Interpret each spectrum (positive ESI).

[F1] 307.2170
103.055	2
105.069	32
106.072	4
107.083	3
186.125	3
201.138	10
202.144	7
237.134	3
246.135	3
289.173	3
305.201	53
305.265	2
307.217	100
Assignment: Ion C21H27N2+, likely [M+H]+ of C21H26N2; structure open. RT 3.2 min.

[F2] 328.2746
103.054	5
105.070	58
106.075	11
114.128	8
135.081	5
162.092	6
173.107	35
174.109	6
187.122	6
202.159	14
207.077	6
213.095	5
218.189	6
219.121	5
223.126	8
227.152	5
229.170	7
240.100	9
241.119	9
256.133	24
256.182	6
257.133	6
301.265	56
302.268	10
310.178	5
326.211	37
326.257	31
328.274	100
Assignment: Mass differences fit HCN to 301.265. Fragments with one fitting formula: 173.107 C11H13N2+, 114.128 C7H16N+, 105.070 C8H9+, 103.054 C8H7+. RT 3.2 min.

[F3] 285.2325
103.055	4	C8H7+ loss of C11H22N2
105.069	36	C8H9+ loss of C11H20N2
106.074	4
111.093	2
138.116	3
140.072	4
147.121	3
170.158	3
181.171	3
182.073	5
185.134	2
188.141	4
195.083	3
206.152	7
213.140	2	C14H17N2+ loss of C5H12
215.153	7	C14H19N2+ loss of C5H10
216.159	3
228.065	2
232.119	3
255.108	2
283.151	5
283.216	7
285.233	100	precursor
Assignment: Ion C19H29N2+, likely [M+H]+ of C19H28N2; structure open. Confidence 0.78. RT 3.2 min.

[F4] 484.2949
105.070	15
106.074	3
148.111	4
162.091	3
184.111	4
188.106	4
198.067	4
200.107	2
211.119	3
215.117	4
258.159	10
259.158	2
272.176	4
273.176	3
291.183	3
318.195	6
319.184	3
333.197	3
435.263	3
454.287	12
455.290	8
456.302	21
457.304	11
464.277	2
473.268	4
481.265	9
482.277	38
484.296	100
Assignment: Mass differences fit CO to 456.302. Fragments with one fitting formula: 105.070 C8H9+. RT 3.2 min.

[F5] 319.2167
103.053	6	C8H7+
105.070	46	C8H9+
106.073	6
111.091	5	C6H11N2+
137.098	2
162.972	3
180.981	4
188.143	2	C13H18N+ loss of C9H9N
201.090	2
215.153	9	C14H19N2+ loss of C8H8
216.158	3
240.994	2
317.205	3
319.218	100	precursor
Assignment: Ion C22H27N2+, likely [M+H]+ of C22H26N2; structure open. A better scan would help confirm this. Confidence 0.71. RT 3.2 min.

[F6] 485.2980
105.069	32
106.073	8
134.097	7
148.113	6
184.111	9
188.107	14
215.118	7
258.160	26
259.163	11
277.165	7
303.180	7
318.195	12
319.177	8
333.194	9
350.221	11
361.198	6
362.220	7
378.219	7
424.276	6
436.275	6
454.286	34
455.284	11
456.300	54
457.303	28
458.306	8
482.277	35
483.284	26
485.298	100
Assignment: Mass differences fit CO to 457.303. Fragments with one fitting formula: 148.113 C10H14N+, 134.097 C9H12N+, 105.069 C8H9+. RT 3.2 min.

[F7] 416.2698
105.070	13	C8H9+
106.074	5
121.037	2
121.102	3	C9H13+
134.094	3
135.080	3	C9H11O+
136.089	2
146.096	4	C10H12N+
148.113	3
156.030	4
184.073	2
226.140	2
253.168	3
254.161	3
273.126	3
284.213	3
285.204	3
297.105	3
346.189	3	C22H24N3O+ loss of C5H10
388.274	25	C26H34N3+ loss of CO
389.277	10
396.201	3
398.248	3
413.338	3
414.266	2
414.307	4
414.740	3
416.269	100	precursor
Assignment: Tentative composition C27H34N3O+. Confidence 0.60. RT 3.3 min.

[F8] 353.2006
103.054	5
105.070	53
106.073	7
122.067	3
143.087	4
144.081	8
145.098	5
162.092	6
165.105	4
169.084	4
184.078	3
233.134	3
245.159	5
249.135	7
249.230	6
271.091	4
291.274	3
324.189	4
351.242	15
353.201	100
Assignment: Fragments with one fitting formula: 144.081 C10H10N+, 105.070 C8H9+, 103.054 C8H7+. RT 3.3 min.

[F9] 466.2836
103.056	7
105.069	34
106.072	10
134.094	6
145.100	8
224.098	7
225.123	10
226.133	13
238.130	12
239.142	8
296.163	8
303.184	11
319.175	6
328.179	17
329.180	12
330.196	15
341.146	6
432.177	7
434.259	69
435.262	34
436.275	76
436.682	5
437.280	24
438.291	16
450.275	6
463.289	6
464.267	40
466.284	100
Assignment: Mass differences fit CH4O to 434.259. Fragments with one fitting formula: 145.100 C11H13+, 105.069 C8H9+. RT 3.3 min.

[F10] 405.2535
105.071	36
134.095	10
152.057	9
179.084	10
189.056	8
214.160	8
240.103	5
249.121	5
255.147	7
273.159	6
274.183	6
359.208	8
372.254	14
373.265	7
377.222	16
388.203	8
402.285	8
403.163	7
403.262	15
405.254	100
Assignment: Mass differences fit C2H4 to 377.222. Fragments with one fitting formula: 105.071 C8H9+. RT 3.4 min.

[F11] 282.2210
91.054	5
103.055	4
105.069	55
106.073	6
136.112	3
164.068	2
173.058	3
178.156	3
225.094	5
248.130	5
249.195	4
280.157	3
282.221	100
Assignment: Tentative formulas, best first: C20H28N+ (46% of fragment height). The first would be C20H27N as [M+H]+. Assuming C20H28N+: main product ions: 136.112 C9H14N+, 105.069 C8H9+, 103.055 C8H7+, 91.054 C7H7+. RT 3.4 min.

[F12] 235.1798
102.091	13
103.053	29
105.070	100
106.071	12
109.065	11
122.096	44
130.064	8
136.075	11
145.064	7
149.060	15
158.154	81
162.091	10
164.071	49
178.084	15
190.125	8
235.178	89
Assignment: Fragments with one fitting formula: 122.096 C8H12N+, 105.070 C8H9+, 103.053 C8H7+. RT 3.4 min.

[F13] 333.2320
103.052	2
105.070	31	C8H9+
106.076	2
121.064	2
122.070	2
123.081	2
151.073	3
152.077	3
175.110	2
178.941	3
185.115	8
212.082	2
225.096	2
229.170	5	C15H21N2+ loss of C8H8
263.154	2	C18H19N2+ loss of C5H10
287.195	2
295.217	2	C20H27N2+ loss of C3H2
299.279	2
303.160	2
304.277	2
313.194	2
315.168	3
317.210	2
331.210	3
333.232	100	precursor
Assignment: Ion C23H29N2+, likely [M+H]+ of C23H28N2; structure open. Confidence 0.79. RT 3.4 min.

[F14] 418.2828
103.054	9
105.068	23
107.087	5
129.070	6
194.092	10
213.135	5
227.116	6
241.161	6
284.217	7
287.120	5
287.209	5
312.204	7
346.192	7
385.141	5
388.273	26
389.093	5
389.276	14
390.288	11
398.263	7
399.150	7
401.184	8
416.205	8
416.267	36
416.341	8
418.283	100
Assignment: Mass differences fit CO to 390.288, CH2O to 388.273. Fragments with one fitting formula: 129.070 C10H9+, 107.087 C8H11+, 103.054 C8H7+. RT 3.5 min.

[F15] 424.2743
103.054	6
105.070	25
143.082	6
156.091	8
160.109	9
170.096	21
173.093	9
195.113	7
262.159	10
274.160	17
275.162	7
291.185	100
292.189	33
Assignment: Fragments with one fitting formula: 170.096 C12H12N+, 105.070 C8H9+, 103.054 C8H7+. RT 3.6 min.

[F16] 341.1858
103.055	3	C8H7+
105.070	25	C8H9+
106.069	2
119.051	3
129.071	3
131.058	3
136.077	3
139.037	3
139.056	4
152.034	6	C7H6NO3+ loss of C13H19N
165.041	7	C8H7NO3+•
166.049	11	C8H8NO3+ loss of C12H17N
167.050	5
174.090	8	C11H12NO+ loss of C9H13NO2
179.046	5	C8H7N2O3+ loss of C12H18
180.067	5	C12H8N2+•
190.046	4
193.064	3	C14H9O+ loss of C6H16N2O2
194.120	3
207.077	19	C10H11N2O3+ loss of C10H14
208.078	3
236.126	3
237.123	9	C12H17N2O3+ loss of C8H8
250.130	7	C13H18N2O3+•
258.113	3	C15H16NO3+ loss of C5H9N
285.114	3
313.192	3	C19H25N2O2+ loss of CO
341.186	100	precursor
Assignment: Tentative composition C20H25N2O3+. Confidence 0.58. RT 3.7 min.

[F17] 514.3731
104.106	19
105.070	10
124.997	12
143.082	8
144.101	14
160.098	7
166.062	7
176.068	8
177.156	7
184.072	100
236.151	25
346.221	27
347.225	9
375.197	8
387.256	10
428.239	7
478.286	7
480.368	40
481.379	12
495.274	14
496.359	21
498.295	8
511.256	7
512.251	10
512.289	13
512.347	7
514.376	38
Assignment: Tentative formulas, best first: C26H53NNaO7+ (60% of fragment height). The first would be C26H53NO7 as [M+Na]+. Assuming C26H53NNaO7+: fragment formulas: 496.359 C26H51NNaO6+, 236.151 C10H22NO5+, 160.098 C7H14NO3+, 144.101 C7H14NO2+, 105.070 C8H9+, 104.106 C5H14NO+. RT 3.7 min.

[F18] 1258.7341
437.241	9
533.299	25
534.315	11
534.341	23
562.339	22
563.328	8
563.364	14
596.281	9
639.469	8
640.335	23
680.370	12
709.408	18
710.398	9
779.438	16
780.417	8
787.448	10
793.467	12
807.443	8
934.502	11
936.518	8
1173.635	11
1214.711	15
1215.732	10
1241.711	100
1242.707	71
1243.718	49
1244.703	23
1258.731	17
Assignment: Mass differences fit NH3 to 1241.711, HNCO to 1215.732. RT 3.7 min.

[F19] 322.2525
103.054	3	C8H7+
105.070	30	C8H9+
106.073	2
115.076	2
129.091	3
218.190	7	C15H24N+ loss of C8H8
219.194	2
320.236	2
322.253	100	precursor
Assignment: Ion C23H32N+, likely [M+H]+ of C23H31N; structure open. Confidence 0.70. RT 3.7 min.

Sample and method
Sample origin: Cyanobacteria
MS platform: maXis
Title: Cyanobacteria Plate 32 33 34
Keywords: cyanobacterial extracts
Accession: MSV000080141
